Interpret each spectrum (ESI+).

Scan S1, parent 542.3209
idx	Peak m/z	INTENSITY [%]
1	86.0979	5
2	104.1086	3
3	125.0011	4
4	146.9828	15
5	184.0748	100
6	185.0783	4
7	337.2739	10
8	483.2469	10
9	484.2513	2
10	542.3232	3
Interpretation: Main product ions: 146.9828 C2H5NaO4P+, 86.0979 C5H12N+. Ion formula probably C26H50NNaO7P+. RT = 6.2 min

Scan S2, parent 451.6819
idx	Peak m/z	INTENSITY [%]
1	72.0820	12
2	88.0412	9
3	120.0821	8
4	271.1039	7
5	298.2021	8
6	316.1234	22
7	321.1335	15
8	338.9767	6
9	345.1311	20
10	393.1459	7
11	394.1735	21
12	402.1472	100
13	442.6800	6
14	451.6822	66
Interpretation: Small ions: 120.0821 C8H10N+, 88.0412 C3H6NO2+, 72.0820 C4H10N+. RT = 3.5 min

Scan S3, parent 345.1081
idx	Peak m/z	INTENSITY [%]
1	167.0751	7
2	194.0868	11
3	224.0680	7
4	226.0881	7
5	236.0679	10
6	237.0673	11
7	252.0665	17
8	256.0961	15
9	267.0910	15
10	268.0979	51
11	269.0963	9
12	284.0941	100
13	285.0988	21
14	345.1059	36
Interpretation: Main product ions: 284.0941 C16H14NO4+, 269.0963 C15H13N2O3+, 268.0979 C16H14NO3+, 252.0665 C15H10NO3+, 237.0673 C14H9N2O2+, 226.0881 C14H12NO2+. [M+H]+ of C17H16N2O6, probably Dehydronifedipine, COC(=O)c1c(C)nc(C)c(C(=O)OC)c1-c1ccccc1[N+](=O)[O-]. RT = 5.0 min.
Structure candidates for C17H16N2O6 [M+H]+, most likely first: 0.72 Dehydronifedipine, COC(=O)c1c(C)nc(C)c(C(=O)OC)c1-c1ccccc1[N+](=O)[O-] | 0.04 COC(=O)c1c(C)nc(C)c(C(=O)OC)c1-c1cccc([N+](=O)[O-])c1 | 0.24 none of these

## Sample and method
Sample origin: Homo sapiens
Mass spectrometer: maXis
Material: blood serum
Clinical group: inflammatory bowel disease
Study: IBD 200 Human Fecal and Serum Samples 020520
